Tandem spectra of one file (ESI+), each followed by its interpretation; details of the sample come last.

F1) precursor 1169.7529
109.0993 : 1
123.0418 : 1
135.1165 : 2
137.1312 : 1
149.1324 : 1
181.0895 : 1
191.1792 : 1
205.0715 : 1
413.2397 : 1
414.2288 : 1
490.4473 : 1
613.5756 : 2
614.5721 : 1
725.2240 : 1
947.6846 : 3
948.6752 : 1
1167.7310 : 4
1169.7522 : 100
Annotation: By mass alone: 149.1324 C11H17+, 135.1165 C10H15+. RT 4.8 min.

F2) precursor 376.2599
123.0780 : 4
125.0715 : 4 = C6H9N2O+
126.0540 : 4 = C6H8NO2+
191.1179 : 3 = C11H15N2O+
208.1452 : 6
209.1288 : 32 = C11H17N2O2+
218.1276 : 9 = C12H16N3O+
219.1127 : 3 = C12H15N2O2+
274.1922 : 2
275.1766 : 13 = C16H23N2O2+ (piece *c1cc(NC(=O)C(C)(C)C)cc(NC(=O)C(C)(C)C)c1)
292.2018 : 34 = C16H26N3O2+ (piece *Nc1cc(NC(=O)C(C)(C)C)cc(NC(=O)C(C)(C)C)c1)
293.1900 : 19
294.1925 : 5
302.1863 : 33 = C17H24N3O2+ (C4H10O lost)
303.1932 : 5 = C19H27O3+ (C2H7N3 lost)
343.2261 : 2
358.2500 : 3 = C21H32N3O2+ (H2O lost)
376.2599 : 100 = C21H34N3O3+ precursor
Annotation: Likely CC(C)(C)C(=O)Nc1cc(NC(=O)C(C)(C)C)cc(NC(=O)C(C)(C)C)c1 (C21H33N3O3, [M+H]+). Likely class: Benzene and substituted derivatives. RT 4.5 min.
Candidates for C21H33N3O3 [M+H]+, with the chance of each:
- CC(C)(C)C(=O)Nc1cc(NC(=O)C(C)(C)C)cc(NC(=O)C(C)(C)C)c1, p=0.70
- something else, p=0.30

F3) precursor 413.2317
119.0858 : 12 = C9H11+
121.0630 : 7 = C8H9O+
121.1028 : 7
123.0788 : 7 = C8H11O+
135.1189 : 5
139.0756 : 7 = C8H11O2+
163.0388 : 100 = C9H7O3+
164.0422 : 14
179.0658 : 6
191.1795 : 9 = C14H23+
209.0813 : 8 = C11H13O4+
219.1028 : 5
223.0943 : 6 = C12H15O4+
255.2325 : 32
312.2906 : 39
313.2942 : 10
353.2110 : 17 = C23H29O3+ (C2H4O2 lost)
413.2333 : 16 = C25H33O5+ precursor
Annotation: Ion formula probably C25H33O5+. This scan alone may not settle the call. RT 4.8 min.
Candidates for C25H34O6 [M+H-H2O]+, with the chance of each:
- Stachybotrysin B, CC(=O)OC1CCC2(C)C(CCC(C)C23Cc2c(O)cc(CO)c(C=O)c2O3)C1(C)C, p=0.12
- something else, p=0.88

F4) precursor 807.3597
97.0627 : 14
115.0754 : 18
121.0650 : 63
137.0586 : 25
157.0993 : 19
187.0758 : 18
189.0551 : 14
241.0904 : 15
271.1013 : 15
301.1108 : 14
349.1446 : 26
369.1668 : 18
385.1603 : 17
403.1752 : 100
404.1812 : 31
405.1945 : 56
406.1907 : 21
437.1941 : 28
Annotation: Unassigned. RT 4.5 min.

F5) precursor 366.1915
95.0850 : 5 = C7H11+
110.0962 : 4 = C7H12N+
121.0610 : 5
123.0413 : 5
123.0798 : 21 = C8H11O+
138.0182 : 100 = C6H4NO3+
138.0900 : 40 = C8H12NO+
139.0191 : 10
154.0482 : 11 = C7H8NO3+
198.1153 : 9
206.0818 : 12 = C11H12NO3+
224.0925 : 18 = C11H14NO4+
234.0772 : 5 = C12H12NO4+
234.1119 : 26 = C13H16NO3+
237.1074 : 7
242.1015 : 13 = C11H16NO5+
252.0847 : 8 = C12H14NO5+
320.1871 : 4 = C18H26NO4+ (CH2O2 lost)
Annotation: Ion formula probably C19H28NO6+. RT 5.0 min.
Candidates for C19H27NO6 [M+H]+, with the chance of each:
- Harzianic acid, CCCC=CC=CC(O)=C1C(=O)C(CC(O)(C(=O)O)C(C)C)N(C)C1=O, p=0.32
- CCCC=CC=CC(O)=C1C(=O)NC(CC(O)(C(=O)O)C(C)CC)C1=O (in silico), p=0.06
- something else, p=0.62

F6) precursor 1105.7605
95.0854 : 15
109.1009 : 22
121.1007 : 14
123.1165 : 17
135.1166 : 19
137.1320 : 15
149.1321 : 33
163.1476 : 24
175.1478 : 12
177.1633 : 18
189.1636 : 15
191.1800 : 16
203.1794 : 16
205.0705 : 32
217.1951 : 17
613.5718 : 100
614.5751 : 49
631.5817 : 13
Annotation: By mass alone: 163.1476 C12H19+, 149.1321 C11H17+, 137.1320 C10H17+, 135.1166 C10H15+, 123.1165 C9H15+, 121.1007 C9H13+, 109.1009 C8H13+, 95.0854 C7H11+. RT 4.7 min.

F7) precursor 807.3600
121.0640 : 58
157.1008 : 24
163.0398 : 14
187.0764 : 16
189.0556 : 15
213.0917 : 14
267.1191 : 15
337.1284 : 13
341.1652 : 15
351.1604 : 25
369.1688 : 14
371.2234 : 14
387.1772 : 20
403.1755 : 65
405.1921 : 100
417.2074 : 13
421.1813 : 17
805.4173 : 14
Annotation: By mass alone: 157.1008 C12H13+. RT 4.4 min.

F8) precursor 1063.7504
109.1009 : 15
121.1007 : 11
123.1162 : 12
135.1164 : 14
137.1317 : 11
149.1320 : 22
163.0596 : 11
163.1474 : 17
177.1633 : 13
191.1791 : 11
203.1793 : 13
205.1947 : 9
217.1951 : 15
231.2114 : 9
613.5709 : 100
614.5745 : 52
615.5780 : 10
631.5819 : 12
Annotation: By mass alone: 163.1474 C12H19+, 149.1320 C11H17+, 137.1317 C10H17+, 135.1164 C10H15+, 123.1162 C9H15+, 121.1007 C9H13+, 109.1009 C8H13+. RT 4.5 min.

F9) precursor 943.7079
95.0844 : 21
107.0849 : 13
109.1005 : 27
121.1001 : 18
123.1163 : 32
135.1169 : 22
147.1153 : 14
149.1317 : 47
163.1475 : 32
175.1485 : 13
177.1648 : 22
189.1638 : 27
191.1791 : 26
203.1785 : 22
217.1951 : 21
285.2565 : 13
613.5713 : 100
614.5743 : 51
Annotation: By mass alone: 163.1475 C12H19+, 149.1317 C11H17+, 135.1169 C10H15+, 123.1163 C9H15+, 109.1005 C8H13+, 107.0849 C8H11+. RT 5.1 min.

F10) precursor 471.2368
121.0617 : 7
121.1031 : 8
123.0413 : 11
123.0795 : 10 = C8H11O+
145.1018 : 12 = C11H13+
159.1171 : 7 = C12H15+
163.0388 : 100 = C9H7O3+
163.0744 : 8 = C10H11O2+
164.0432 : 13
166.0611 : 7
187.1474 : 20 = C14H19+
189.1605 : 8
223.0959 : 9 = C12H15O4+
267.1255 : 10
309.1398 : 7
351.1966 : 13 = C23H27O3+
369.2082 : 20
471.2396 : 17 = C27H35O7+ precursor
Annotation: Likely formula C27H34O7 ([M+H]+, ion C27H35O7+). RT 4.6 min.
Candidates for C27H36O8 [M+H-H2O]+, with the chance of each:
- Stachybonoid D, CC(=O)OC1CC2(C)C(CCC(C)C23Cc2c(O)cc(CO)c(C=O)c2O3)C(C)(C)C1OC(C)=O, p=0.14
- something else, p=0.86

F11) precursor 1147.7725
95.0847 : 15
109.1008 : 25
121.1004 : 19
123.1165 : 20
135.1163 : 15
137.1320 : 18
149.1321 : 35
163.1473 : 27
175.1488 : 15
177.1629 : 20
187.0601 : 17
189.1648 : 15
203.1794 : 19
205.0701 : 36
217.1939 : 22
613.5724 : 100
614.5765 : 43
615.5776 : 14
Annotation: By mass alone: 163.1473 C12H19+, 149.1321 C11H17+, 137.1320 C10H17+, 135.1163 C10H15+, 123.1165 C9H15+, 121.1004 C9H13+, 109.1008 C8H13+. RT 4.7 min.

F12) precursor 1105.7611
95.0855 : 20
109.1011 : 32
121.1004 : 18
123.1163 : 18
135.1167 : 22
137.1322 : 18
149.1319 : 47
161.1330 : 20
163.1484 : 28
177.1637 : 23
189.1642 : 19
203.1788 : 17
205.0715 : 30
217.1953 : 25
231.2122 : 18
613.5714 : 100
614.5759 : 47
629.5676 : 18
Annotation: By mass alone: 163.1484 C12H19+, 161.1330 C12H17+, 149.1319 C11H17+, 137.1322 C10H17+, 135.1167 C10H15+, 123.1163 C9H15+, 121.1004 C9H13+, 109.1011 C8H13+, 95.0855 C7H11+. RT 4.7 min.

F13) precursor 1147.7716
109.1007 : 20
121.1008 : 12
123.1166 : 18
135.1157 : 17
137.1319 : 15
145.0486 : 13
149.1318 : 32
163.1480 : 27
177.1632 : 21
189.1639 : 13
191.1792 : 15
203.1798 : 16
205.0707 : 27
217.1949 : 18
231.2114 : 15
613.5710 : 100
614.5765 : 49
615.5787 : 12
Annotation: By mass alone: 163.1480 C12H19+, 149.1318 C11H17+, 137.1319 C10H17+, 123.1166 C9H15+, 121.1008 C9H13+, 109.1007 C8H13+. RT 4.8 min.

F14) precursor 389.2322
135.0440 : 7 = C8H7O2+
135.1166 : 3
150.0537 : 2
153.0545 : 2
163.0384 : 100 = C9H7O3+
164.0419 : 11
165.0511 : 3
181.0492 : 40 = C9H9O4+
182.0521 : 4
189.1636 : 4 = C14H21+
191.0697 : 3
191.1788 : 7 = C14H23+
292.2020 : 2
302.1877 : 2
353.2115 : 8 = C23H29O3+ (2 H2O lost)
371.2220 : 11 = C23H31O4+ (H2O lost)
372.2243 : 4
376.2602 : 17
Annotation: Tentatively Mer-NF5003E, CC1CCC2C(C)(C)C(O)CCC2(C)C12Cc1c(O)cc(CO)c(C=O)c1O2 or a related isomer (C23H32O5, [M+H]+). RT 4.4 min.
Candidates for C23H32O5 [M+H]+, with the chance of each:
- Mer-NF5003E, CC1CCC2C(C)(C)C(O)CCC2(C)C12Cc1c(O)cc(CO)c(C=O)c1O2, p=0.35
- Myrothecisin D, CC1CCC2C(=CCC(O)C2(C)C)C1(C)Cc1c(O)cc(CO)c(C=O)c1O, p=0.19
- CC1CCC2C(C)(C)C(O)CCC2(C)C12Cc1c(cc(CO)c(C=O)c1O)O2, p=0.13
- something else, p=0.33

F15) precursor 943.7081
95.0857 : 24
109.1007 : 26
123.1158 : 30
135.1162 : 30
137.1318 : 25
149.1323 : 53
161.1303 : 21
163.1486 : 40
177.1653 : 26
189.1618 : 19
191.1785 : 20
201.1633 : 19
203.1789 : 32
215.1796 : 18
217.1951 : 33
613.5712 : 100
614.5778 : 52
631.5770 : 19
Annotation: By mass alone: 163.1486 C12H19+, 149.1323 C11H17+, 137.1318 C10H17+, 135.1162 C10H15+, 109.1007 C8H13+, 95.0857 C7H11+. RT 4.9 min.

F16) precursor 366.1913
95.0849 : 6 = C7H11+
123.0795 : 15 = C8H11O+
123.1167 : 5 = C9H15+
138.0182 : 100 = C6H4NO3+
138.0906 : 26 = C8H12NO+
139.0206 : 6
150.0540 : 6 = C8H8NO2+
154.0493 : 6 = C7H8NO3+
198.1099 : 9
224.0932 : 18
234.0790 : 10
234.1128 : 28 = C13H16NO3+
235.1151 : 5
237.1116 : 4 = C13H17O4+
242.1026 : 13 = C11H16NO5+
252.0859 : 7 = C12H14NO5+
270.0977 : 8 = C12H16NO6+ (C7H12 lost)
320.1881 : 7
Annotation: Ion formula probably C19H28NO6+. RT 4.9 min.
Candidates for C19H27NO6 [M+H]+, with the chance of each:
- Harzianic acid, CCCC=CC=CC(O)=C1C(=O)C(CC(O)(C(=O)O)C(C)C)N(C)C1=O, p=0.32
- CCCC=CC=CC(O)=C1C(=O)NC(CC(O)(C(=O)O)C(C)CC)C1=O (in silico), p=0.06
- something else, p=0.62

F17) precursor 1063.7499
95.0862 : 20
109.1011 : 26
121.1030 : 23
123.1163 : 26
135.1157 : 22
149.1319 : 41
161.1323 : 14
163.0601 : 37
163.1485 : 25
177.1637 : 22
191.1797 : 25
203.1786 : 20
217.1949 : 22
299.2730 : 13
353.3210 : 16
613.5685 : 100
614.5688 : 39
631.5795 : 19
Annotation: By mass alone: 163.1485 C12H19+, 161.1323 C12H17+, 149.1319 C11H17+, 123.1163 C9H15+, 109.1011 C8H13+, 95.0862 C7H11+. RT 4.6 min.

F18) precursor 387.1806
81.0699 : 17 = C6H9+
91.0534 : 21 = C7H7+
93.0696 : 50 = C7H9+
103.0541 : 15 = C8H7+
105.0447 : 14
121.0280 : 26 = C7H5O2+
121.0642 : 100 = C8H9O+
161.0592 : 15 = C10H9O2+
163.0387 : 38 = C9H7O3+
197.0950 : 12 = C14H13O+
199.0746 : 27 = C13H11O2+
211.0757 : 13 = C14H11O2+
213.0903 : 13 = C14H13O2+
237.0903 : 12 = C16H13O2+
265.0854 : 13
267.1010 : 14 = C17H15O3+
351.1578 : 12 = C22H23O4+ (2 H2O lost)
387.1815 : 16 = C22H27O6+ precursor
Annotation: Likely formula C22H26O6 ([M+H]+, ion C22H27O6+). RT 4.3 min.

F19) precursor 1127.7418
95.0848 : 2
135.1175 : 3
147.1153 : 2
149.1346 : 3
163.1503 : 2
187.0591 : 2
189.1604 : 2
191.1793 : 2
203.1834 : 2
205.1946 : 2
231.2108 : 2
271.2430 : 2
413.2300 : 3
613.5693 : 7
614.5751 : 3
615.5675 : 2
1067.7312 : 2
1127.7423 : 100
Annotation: By mass alone: 135.1175 C10H15+, 95.0848 C7H11+. RT 4.8 min.

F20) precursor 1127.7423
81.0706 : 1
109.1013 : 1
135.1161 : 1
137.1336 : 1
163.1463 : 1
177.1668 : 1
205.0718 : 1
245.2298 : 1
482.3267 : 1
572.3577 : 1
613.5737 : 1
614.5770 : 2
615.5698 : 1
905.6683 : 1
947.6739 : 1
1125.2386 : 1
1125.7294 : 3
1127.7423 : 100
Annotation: Neutral losses: C6H12O6 to 947.6739. By mass alone: 135.1161 C10H15+, 109.1013 C8H13+, 81.0706 C6H9+. RT 4.7 min.

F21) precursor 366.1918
93.0691 : 6 = C7H9+
95.0856 : 9 = C7H11+
112.0378 : 5 = C5H6NO2+
121.0635 : 8 = C8H9O+
123.0396 : 8
123.0795 : 15 = C8H11O+
138.0186 : 100 = C6H4NO3+
138.0915 : 33 = C8H12NO+
156.0290 : 10 = C6H6NO4+
192.0723 : 7
206.0826 : 8
224.0921 : 18 = C11H14NO4+
234.0759 : 5 = C12H12NO4+
234.1112 : 24 = C13H16NO3+
242.1027 : 10 = C11H16NO5+
251.0839 : 5
252.0879 : 6
320.1863 : 9 = C18H26NO4+ (CH2O2 lost)
Annotation: Ion formula probably C19H28NO6+. RT 5.0 min.
Candidates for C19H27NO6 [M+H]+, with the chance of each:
- Harzianic acid, CCCC=CC=CC(O)=C1C(=O)C(CC(O)(C(=O)O)C(C)C)N(C)C1=O, p=0.32
- CCCC=CC=CC(O)=C1C(=O)NC(CC(O)(C(=O)O)C(C)CC)C1=O (in silico), p=0.06
- something else, p=0.62

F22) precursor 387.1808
91.0537 : 11 = C7H7+
93.0697 : 19 = C7H9+
105.0444 : 6
121.0640 : 42 = C8H9O+
135.0429 : 8 = C8H7O2+
157.0633 : 6 = C11H9O+
163.0381 : 100 = C9H7O3+
164.0416 : 8
179.0348 : 14
181.0491 : 37 = C9H9O4+
189.1636 : 6 = C14H21+
191.0707 : 5 = C11H11O3+
191.1774 : 8 = C14H23+
199.0742 : 8 = C13H11O2+
217.0869 : 5 = C13H13O3+
237.0915 : 5 = C16H13O2+
353.2065 : 8
371.2224 : 18
Annotation: Likely formula C22H26O6 ([M+H]+, ion C22H27O6+). RT 4.4 min.

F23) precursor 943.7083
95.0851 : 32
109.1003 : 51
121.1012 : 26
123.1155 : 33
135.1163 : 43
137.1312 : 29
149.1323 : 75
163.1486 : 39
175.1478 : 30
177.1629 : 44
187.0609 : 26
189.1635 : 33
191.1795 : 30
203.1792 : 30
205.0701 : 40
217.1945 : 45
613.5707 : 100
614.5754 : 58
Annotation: By mass alone: 163.1486 C12H19+, 149.1323 C11H17+, 135.1163 C10H15+, 121.1012 C9H13+, 95.0851 C7H11+. RT 5.0 min.

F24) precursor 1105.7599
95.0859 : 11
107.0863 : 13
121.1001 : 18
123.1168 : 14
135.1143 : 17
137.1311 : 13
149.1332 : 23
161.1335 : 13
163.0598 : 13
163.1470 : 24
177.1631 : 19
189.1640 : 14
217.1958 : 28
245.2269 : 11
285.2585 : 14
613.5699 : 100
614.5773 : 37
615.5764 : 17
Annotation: By mass alone: 149.1332 C11H17+, 123.1168 C9H15+, 107.0863 C8H11+, 95.0859 C7H11+. RT 4.8 min.

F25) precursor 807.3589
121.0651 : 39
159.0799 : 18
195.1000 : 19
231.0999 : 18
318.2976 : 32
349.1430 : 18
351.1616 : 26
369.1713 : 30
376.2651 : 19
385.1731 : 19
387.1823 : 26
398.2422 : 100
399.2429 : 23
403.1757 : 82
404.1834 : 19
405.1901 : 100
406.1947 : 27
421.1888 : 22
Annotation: By mass alone: 121.0651 C8H9O+. RT 4.4 min.

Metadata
Listed for the study as a whole: Acremonium antarcticum, Acremonium blochii, Acremonium furcatum, Acremonium persicinum
Mass spectrometer: impact HD
Preparation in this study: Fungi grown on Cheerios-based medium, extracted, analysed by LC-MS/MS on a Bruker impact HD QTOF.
Medium: Cheerios-based medium
Method: LC-MS/MS, Bruker impact HD
Data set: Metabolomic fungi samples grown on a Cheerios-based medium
